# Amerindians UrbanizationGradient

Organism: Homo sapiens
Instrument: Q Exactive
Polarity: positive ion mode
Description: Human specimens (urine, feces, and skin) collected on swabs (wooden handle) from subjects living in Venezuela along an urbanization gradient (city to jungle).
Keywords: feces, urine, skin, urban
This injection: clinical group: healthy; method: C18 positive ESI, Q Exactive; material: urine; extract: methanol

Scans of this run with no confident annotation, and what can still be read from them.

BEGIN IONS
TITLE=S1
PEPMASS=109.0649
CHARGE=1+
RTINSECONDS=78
87.0042 100
81.0702 61 C6H9+
109.0650 54 C7H9O+ (precursor)
67.0547 47 C5H7+
79.0545 44 C6H7+
96.0095 14
86.0066 11
53.0392 11 C4H5+
81.0338 5 C5H5O+
77.9990 5
65.0391 5 C5H5+
56.9654 4
91.0546 3
END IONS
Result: The ion is C7H9O+.

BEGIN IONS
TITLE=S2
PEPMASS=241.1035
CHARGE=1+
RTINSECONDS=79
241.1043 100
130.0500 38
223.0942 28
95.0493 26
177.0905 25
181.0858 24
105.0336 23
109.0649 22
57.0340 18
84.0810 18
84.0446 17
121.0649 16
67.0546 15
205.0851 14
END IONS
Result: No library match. No confident formula. Neutral losses: H2O to 223.0942. Low-mass fragments fit 67.0546 C5H7+, 57.0340 C3H5O+.

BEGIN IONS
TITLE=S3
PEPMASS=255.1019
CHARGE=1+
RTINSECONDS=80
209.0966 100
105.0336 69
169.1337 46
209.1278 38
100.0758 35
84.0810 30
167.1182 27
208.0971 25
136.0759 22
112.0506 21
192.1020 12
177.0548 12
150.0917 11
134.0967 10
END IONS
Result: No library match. No confident formula. Neutral losses: CH2O2 to 209.0966, C6H6 to 177.0548. Low-mass fragments fit 150.0917 C9H12NO+, 134.0967 C9H12N+, 84.0810 C5H10N+. Possible markers: 84.0810 (lysine or pipecolate immonium).

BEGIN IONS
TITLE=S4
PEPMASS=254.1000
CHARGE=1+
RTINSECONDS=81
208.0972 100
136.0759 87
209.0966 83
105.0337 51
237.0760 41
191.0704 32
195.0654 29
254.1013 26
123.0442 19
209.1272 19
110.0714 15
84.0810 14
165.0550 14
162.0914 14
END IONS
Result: The ion is C10H17NNaO5+. Another ion of the same compound would help confirm this.

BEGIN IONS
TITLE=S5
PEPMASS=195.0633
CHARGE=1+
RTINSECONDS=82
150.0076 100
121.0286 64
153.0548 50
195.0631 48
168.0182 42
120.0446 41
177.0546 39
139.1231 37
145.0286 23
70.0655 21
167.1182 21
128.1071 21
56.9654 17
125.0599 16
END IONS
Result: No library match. No confident formula.

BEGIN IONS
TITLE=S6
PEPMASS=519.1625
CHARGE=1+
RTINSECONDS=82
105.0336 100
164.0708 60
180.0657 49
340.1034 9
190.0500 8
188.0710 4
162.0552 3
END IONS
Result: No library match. Tentative formulas, best first: C24H27N2O11+ (score 0.10, explains 92%).

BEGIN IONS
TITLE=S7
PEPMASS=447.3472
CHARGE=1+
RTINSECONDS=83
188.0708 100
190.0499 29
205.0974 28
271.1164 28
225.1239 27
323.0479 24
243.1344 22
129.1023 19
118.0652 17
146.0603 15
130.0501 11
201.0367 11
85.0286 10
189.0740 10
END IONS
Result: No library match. No confident formula. Low-mass fragments fit 130.0501 C5H8NO3+, 118.0652 C8H8N+, 85.0286 C4H5O2+.

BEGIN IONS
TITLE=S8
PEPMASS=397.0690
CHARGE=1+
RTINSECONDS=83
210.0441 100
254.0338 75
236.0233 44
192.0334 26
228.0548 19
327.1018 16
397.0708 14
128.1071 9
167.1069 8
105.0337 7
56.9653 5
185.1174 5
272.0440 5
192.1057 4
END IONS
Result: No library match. Tentative formulas, best first: C16H17N2O8S+ (score 0.16, explains 88%).
